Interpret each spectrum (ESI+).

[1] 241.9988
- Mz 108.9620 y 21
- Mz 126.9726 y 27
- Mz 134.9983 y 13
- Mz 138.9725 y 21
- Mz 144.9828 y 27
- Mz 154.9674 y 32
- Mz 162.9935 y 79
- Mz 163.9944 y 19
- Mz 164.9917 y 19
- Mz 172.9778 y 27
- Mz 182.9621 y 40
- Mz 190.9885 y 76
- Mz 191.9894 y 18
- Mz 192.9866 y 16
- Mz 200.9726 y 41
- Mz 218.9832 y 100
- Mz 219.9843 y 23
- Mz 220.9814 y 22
Likely inorganic or metal-containing ion. Estimated probability 0.80. It comes off at 0.5 min.

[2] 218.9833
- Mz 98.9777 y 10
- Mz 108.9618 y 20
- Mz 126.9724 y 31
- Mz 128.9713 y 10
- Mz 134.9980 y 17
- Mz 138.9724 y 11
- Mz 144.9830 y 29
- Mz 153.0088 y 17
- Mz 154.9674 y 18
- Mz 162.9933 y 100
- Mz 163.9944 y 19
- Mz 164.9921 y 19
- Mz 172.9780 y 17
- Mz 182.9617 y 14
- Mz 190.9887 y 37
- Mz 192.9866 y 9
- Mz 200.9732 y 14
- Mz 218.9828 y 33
Likely inorganic or metal-containing ion. Estimated probability 0.80. It comes off at 0.5 min.

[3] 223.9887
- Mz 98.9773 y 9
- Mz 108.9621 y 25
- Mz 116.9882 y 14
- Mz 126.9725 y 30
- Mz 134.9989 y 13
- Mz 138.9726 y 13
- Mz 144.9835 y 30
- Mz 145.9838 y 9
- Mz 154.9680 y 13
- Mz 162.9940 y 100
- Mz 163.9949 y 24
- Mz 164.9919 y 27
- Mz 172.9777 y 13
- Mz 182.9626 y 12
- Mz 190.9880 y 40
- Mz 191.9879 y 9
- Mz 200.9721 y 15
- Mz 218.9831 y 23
Likely inorganic or metal-containing ion. Estimated probability 0.80. It comes off at 0.5 min.

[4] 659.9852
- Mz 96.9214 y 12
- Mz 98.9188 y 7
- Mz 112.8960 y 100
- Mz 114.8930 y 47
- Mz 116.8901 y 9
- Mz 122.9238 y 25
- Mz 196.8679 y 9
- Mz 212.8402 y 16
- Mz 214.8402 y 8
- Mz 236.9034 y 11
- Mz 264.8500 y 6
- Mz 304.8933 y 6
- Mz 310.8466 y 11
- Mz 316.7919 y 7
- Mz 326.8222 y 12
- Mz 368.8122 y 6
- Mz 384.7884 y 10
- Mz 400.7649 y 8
Likely inorganic or metal-containing ion. Estimated probability 0.80. It comes off at 0.5 min.

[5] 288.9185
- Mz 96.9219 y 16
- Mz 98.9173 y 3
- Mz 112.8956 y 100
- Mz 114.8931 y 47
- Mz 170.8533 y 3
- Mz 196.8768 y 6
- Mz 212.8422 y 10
Likely inorganic or metal-containing ion. Estimated probability 0.80. It comes off at 0.6 min.

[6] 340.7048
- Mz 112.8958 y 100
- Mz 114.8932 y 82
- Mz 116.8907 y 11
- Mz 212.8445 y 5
Likely inorganic or metal-containing ion. Estimated probability 0.65. It comes off at 0.6 min.

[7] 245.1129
- Mz 136.0628 y 5
- Mz 137.0706 y 35 assignment C7H9N2O+ loss of C3H8O4
- Mz 138.0767 y 6
- Mz 150.0783 y 22 assignment C8H10N2O+•
- Mz 151.0855 y 9
- Mz 153.0657 y 6 assignment C7H9N2O2+ loss of C3H8O3
- Mz 155.0809 y 8 assignment C7H11N2O2+ loss of C3H6O3
- Mz 163.0861 y 7 assignment C9H11N2O+ loss of CH6O4
- Mz 168.0889 y 7
- Mz 183.0761 y 7 assignment C8H11N2O3+ loss of C2H6O2
- Mz 184.0836 y 26 assignment C8H12N2O3+•
- Mz 185.0903 y 8
- Mz 186.0993 y 100
- Mz 187.1024 y 9
- Mz 199.0710 y 5 assignment C8H11N2O4+ loss of C2H6O
- Mz 209.0915 y 10 assignment C10H13N2O3+ loss of 2 H2O
- Mz 230.0894 y 27 assignment C9H14N2O5+•
- Mz 245.1126 y 41 assignment precursor
[M+H]+ of C10H16N2O5, probably Palythine, COC1=C(NCC(=O)O)CC(O)(CO)CC1=N. Class: Carboxylic acids and derivatives. Estimated probability 0.81. It comes off at 0.7 min.
Possible structures for C10H16N2O5 [M+H]+ (probability): Palythine, COC1=C(NCC(=O)O)CC(O)(CO)CC1=N (81%); something else (19%)

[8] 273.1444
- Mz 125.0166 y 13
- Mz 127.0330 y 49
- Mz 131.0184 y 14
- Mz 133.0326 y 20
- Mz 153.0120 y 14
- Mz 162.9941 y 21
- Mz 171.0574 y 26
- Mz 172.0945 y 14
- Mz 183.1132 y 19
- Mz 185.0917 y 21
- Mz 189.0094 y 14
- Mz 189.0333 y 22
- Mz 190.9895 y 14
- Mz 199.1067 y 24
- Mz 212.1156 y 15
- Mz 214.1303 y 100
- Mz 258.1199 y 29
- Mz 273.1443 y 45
C12H21N2O5+; most likely C12H20N2O5 as [M+H]+. No structure assigned. It comes off at 0.7 min.

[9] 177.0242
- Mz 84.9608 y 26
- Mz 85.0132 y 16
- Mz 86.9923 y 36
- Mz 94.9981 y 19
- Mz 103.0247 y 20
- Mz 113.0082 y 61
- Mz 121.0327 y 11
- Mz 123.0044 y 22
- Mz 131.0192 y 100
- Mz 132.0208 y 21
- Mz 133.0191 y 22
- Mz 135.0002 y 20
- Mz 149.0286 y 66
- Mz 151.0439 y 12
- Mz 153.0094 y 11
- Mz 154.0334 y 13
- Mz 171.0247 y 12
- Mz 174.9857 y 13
Precursor loses CO to 149.0286, CH2O2 to 131.0192, CH2O2 + H2O to 113.0082, C2H2O3 to 103.0247. It comes off at 0.7 min.

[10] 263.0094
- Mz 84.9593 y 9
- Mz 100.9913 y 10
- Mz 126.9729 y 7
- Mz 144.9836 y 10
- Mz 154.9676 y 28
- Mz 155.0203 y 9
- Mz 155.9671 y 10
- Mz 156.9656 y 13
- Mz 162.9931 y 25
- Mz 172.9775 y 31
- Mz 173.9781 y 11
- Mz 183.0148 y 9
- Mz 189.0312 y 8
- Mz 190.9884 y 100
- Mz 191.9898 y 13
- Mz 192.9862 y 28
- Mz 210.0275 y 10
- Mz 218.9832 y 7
Likely inorganic or metal-containing ion. Estimated probability 0.80. It comes off at 0.8 min.

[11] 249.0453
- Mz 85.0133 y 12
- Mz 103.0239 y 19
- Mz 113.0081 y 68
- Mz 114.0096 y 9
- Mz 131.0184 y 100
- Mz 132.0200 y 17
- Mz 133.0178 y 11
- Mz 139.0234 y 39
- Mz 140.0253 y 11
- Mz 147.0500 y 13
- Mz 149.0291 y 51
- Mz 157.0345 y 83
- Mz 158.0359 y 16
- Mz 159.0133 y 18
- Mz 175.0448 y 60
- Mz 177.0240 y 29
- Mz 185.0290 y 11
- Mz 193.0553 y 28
Precursor loses CH2O2 + H2O to 185.0290, C2H2O3 to 175.0448. It comes off at 0.8 min.

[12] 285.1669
- Mz 84.0451 y 10 assignment C4H6NO+
- Mz 115.0863 y 4 assignment C5H11N2O+ loss of C6H10N4O2
- Mz 136.0637 y 6
- Mz 138.0912 y 5 assignment C8H12NO+ loss of C3H9N5O2
- Mz 139.0498 y 21 assignment C6H7N2O2+ loss of C5H14N4O
- Mz 142.0348 y 5
- Mz 153.0112 y 4
- Mz 171.0232 y 5
- Mz 181.0967 y 100 assignment C9H13N2O2+ loss of C2H8N4O
- Mz 182.0995 y 10
- Mz 190.9877 y 6
- Mz 208.1075 y 9 assignment C10H14N3O2+ loss of CH7N3O
- Mz 209.0914 y 89
- Mz 210.0949 y 9
- Mz 226.1196 y 6
- Mz 251.1133 y 12
- Mz 268.1380 y 5
- Mz 285.1662 y 12 assignment precursor
Tentative composition C11H21N6O3+. Estimated probability 0.54. It comes off at 0.9 min.
Possible structures for C11H20N6O3 [M+H]+ (probability): N=C(N)NCCCC1NC(=O)C(CCC(N)=O)NC1=O (in silico) (17%); something else (83%)

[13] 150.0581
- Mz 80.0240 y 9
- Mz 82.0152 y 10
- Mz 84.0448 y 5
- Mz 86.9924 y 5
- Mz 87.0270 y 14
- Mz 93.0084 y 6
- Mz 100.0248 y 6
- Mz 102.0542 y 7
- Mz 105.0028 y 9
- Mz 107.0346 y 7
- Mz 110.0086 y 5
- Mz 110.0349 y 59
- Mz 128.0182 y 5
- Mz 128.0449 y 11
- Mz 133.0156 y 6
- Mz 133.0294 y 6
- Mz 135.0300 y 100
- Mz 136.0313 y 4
Ion formula C5H12NO2S+; adduct and structure open. Much of the strong signal is not assigned to this ion. It comes off at 0.9 min.

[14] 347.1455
- Mz 129.1020 y 15 assignment C6H13N2O+
- Mz 130.0485 y 13
- Mz 147.0757 y 13 assignment C5H11N2O3+
- Mz 147.1121 y 11 assignment C6H15N2O2+
- Mz 153.0380 y 16
- Mz 169.0336 y 14 assignment C4H9O7+ loss of C10H14N2O
- Mz 171.0492 y 17 assignment C4H11O7+ loss of C10H12N2O
- Mz 173.1284 y 19 assignment C8H17N2O2+ loss of C6H6O6
- Mz 185.0898 y 12
- Mz 186.0992 y 29
- Mz 195.0765 y 15 assignment C9H11N2O3+ loss of C5H12O5
- Mz 197.0906 y 13
- Mz 200.1143 y 46
- Mz 244.1031 y 12 assignment C7H18NO8+ loss of C7H5N
- Mz 244.1422 y 11
- Mz 303.1196 y 58 assignment C12H19N2O7+ loss of C2H4O
- Mz 304.1198 y 12
- Mz 347.1443 y 100 assignment precursor
[M+H]+ of C14H22N2O8; best candidate, uncertain: Porphyra-334, COC1=C(NC(C(=O)O)C(C)O)CC(O)(CO)CC1=NCC(=O)O. Class: Carboxylic acids and derivatives. Estimated probability 0.63. It comes off at 0.9 min.
Possible structures for C14H22N2O8 [M+H]+ (probability): Porphyra-334, COC1=C(NC(C(=O)O)C(C)O)CC(O)(CO)CC1=NCC(=O)O (63%); Mytilin B, COC1=C(NCC(=O)O)CC(O)(CO)CC1=NC(C(=O)O)C(C)O (5%); something else (32%)

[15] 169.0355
- Mz 78.0344 y 7
- Mz 86.9929 y 12
- Mz 96.0191 y 62 assignment C3H2N3O+ loss of C2H3NO2
- Mz 96.0443 y 78
- Mz 98.0349 y 22 assignment C3H4N3O+ loss of C2HNO2
- Mz 105.0018 y 8
- Mz 110.0723 y 18
- Mz 122.0603 y 11
- Mz 123.0147 y 13
- Mz 124.0146 y 28 assignment C4H2N3O2+ loss of CH3NO
- Mz 126.0291 y 45 assignment C4H4N3O2+ loss of HNCO
- Mz 134.0595 y 19
- Mz 141.0405 y 100 assignment C4H5N4O2+ loss of CO
- Mz 142.0385 y 12
- Mz 151.0242 y 12 assignment C5H3N4O2+ loss of H2O
- Mz 152.0082 y 69
- Mz 160.0433 y 7
- Mz 169.0365 y 52 assignment precursor
[M+H]+ of C5H4N4O3; best candidate, uncertain: Uric acid, O=c1[nH]c(=O)c2[nH]c(O)nc2[nH]1. Class: Imidazopyrimidines. Estimated probability 0.56. It comes off at 0.9 min.
Possible structures for C5H4N4O3 [M+H]+ (probability): Uric acid, O=c1[nH]c(=O)c2[nH]c(O)nc2[nH]1 (56%); something else (44%)

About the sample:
Listed for the study as a whole: Ulva, Gracilaria, Asparagopsis, Halymenia
Mass spectrometer: maXis
Preparation in this study: 50% methanol/water extracts of dried seaweed; LC-MS/MS on a Bruker maXis qTOF.
Material: seaweed thallus
Extract: 50% methanol/water
Study: Macroalgae samples from Kona, HI
Tags: seaweed, macroalgae
